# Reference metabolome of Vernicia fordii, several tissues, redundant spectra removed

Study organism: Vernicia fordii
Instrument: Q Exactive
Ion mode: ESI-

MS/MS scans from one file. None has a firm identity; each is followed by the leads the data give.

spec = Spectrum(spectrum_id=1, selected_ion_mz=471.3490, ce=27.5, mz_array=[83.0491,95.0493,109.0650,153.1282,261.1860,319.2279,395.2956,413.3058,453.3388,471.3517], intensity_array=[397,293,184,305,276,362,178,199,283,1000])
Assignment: Precursor loses H2O to 453.3388.

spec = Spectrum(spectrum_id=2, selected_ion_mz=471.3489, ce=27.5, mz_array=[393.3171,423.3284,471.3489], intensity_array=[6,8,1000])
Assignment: Likely Corosolic acid, CC1CCC2(C(=O)O)CCC3(C)C(=CCC4C5(C)CC(O)C(O)C(C)(C)C5CCC43C)C2C1C or a close isomer (C30H48O4, [M-H]-). Likely class: Prenol lipids. Estimated probability 0.80.
Structure candidates for C30H48O4 [M-H]-, most likely first: Maslinic acid, CC1(C)CCC2(C(=O)O)CCC3(C)C(=CCC4C5(C)CC(O)C(O)C(C)(C)C5CCC43C)C2C1, p=0.30; Corosolic acid, CC1CCC2(C(=O)O)CCC3(C)C(=CCC4C5(C)CC(O)C(O)C(C)(C)C5CCC43C)C2C1C, p=0.29; Hederagenin, CC1(C)CCC2(C(=O)O)CCC3(C)C(=CCC4C5(C)CCC(O)C(C)(CO)C5CCC43C)C2C1, p=0.09; 24-hydroxyursolic acid, CC1CCC2(C(=O)O)CCC3(C)C(=CCC4C5(C)CCC(O)C(C)(CO)C5CCC43C)C2C1C, p=0.04; Kaneric acid, CC1CCC2(C(=O)O)CCC3(C)C(=CCC4C5(C)C(O)CC(O)C(C)(C)C5CCC43C)C2C1C, p=0.03; other, p=0.25
Peaks: m/z 471.3489 precursor; m/z 423.3284 C29H43O2- (loss of CH4O2); m/z 393.3171 C28H41O- (loss of C2H6O3)

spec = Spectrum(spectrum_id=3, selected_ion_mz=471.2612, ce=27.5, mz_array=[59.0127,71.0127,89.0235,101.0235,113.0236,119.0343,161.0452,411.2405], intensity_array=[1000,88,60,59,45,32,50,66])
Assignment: Formula candidates: C25H35N4O5- 0.21.

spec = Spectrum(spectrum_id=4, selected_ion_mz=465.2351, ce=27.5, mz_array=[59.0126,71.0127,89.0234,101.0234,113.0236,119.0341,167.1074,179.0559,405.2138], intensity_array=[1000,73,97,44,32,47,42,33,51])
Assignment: Formula candidates: C22H33N4O7- 0.23.

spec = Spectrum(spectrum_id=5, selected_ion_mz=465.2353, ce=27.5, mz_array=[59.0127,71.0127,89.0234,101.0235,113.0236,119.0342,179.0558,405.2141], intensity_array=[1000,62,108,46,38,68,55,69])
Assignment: Formula candidates: C22H33N4O7- 0.18.

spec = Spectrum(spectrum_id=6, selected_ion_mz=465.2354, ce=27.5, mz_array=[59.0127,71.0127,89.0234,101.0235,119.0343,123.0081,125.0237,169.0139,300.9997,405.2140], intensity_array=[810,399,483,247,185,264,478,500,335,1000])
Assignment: Precursor loses C2H4O2 to 405.2140. Formula candidates: C22H33N4O7- 0.15.

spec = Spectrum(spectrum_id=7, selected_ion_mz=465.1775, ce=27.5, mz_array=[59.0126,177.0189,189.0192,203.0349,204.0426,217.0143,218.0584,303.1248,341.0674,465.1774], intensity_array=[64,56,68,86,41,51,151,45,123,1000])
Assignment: C23H29O10-; most likely C23H30O10 as [M-H]-. No structure assigned. Estimated probability 0.75.
Peaks: m/z 465.1774 precursor; m/z 303.1248 C17H19O5-; m/z 218.0584 C12H10O4-•; m/z 204.0426 C11H8O4-•; m/z 203.0349 C11H7O4-; m/z 177.0189 C9H5O4-

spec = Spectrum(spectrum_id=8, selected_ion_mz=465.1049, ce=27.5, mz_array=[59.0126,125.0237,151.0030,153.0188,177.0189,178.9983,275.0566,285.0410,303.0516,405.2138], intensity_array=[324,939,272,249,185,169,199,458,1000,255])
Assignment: Likely Taxifolin 7-glucoside, O=C1c2c(O)cc(OC3OC(CO)C(O)C(O)C3O)cc2OC(c2ccc(O)c(O)c2)C1O or a close isomer (C21H22O12, [M-H]-). Likely class: Flavonoids. Estimated probability 0.86.
Peaks: m/z 303.0516 C15H11O7-; m/z 285.0410 C15H9O6-; m/z 275.0566 C14H11O6-; m/z 177.0189 C9H5O4-; m/z 153.0188 C7H5O4-; m/z 125.0237 C6H5O3-

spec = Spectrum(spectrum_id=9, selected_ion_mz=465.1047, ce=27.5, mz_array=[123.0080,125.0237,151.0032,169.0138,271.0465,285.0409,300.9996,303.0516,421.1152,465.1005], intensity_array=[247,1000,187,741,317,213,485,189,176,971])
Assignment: Precursor loses CO2 to 421.1152, C6H10O5 to 303.0516, C6H12O6 to 285.0409. Formula candidates: C22H17N4O8- 0.67. The first would be C22H18N4O8 as [M-H]-. Under C22H17N4O8-: fragment formulas: 421.1152 C21H17N4O6-, 285.0409 C15H9O6-, 169.0138 C7H5O5-, 125.0237 C6H5O3-.

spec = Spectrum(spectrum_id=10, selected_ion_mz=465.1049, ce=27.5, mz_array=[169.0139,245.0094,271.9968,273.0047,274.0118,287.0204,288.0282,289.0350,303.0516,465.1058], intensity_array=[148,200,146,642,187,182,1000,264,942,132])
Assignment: Precursor loses C6H10O5 to 303.0516. Formula candidates: C22H17N4O8- 0.46. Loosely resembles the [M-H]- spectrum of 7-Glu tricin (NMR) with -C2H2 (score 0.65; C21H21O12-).

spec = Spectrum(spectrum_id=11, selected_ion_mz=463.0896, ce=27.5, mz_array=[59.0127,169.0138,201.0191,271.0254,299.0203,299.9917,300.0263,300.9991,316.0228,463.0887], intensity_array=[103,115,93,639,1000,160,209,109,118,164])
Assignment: Likely Hyperoside, O=c1c(OC2OC(CO)C(O)C(O)C2O)c(-c2ccc(O)c(O)c2)oc2cc(O)cc(O)c12 or a close isomer (C21H20O12, [M-H]-). Likely class: Flavonoids. Estimated probability 0.76.
Peaks: m/z 463.0887 precursor; m/z 316.0228 C15H8O8-•; m/z 169.0138 C7H5O5-

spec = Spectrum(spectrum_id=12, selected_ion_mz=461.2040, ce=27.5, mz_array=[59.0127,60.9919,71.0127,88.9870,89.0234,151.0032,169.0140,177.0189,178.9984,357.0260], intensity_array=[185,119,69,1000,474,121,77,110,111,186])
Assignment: Ion formula probably C21H33O11-.

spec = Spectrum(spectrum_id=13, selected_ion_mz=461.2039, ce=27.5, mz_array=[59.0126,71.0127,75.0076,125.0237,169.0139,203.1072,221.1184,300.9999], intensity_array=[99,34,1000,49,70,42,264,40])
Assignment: The ion is C21H33O11-.

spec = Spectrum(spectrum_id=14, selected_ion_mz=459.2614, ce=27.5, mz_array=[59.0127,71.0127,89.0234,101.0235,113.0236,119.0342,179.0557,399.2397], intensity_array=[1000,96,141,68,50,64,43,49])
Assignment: Formula candidates: C24H35N4O5- 0.14.

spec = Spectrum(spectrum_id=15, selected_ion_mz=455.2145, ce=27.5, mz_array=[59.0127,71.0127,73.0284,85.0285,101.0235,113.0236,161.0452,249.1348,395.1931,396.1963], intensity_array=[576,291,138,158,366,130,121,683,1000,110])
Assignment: Precursor loses C2H4O2 to 395.1931. Formula candidates: C20H31N4O8- 0.18.
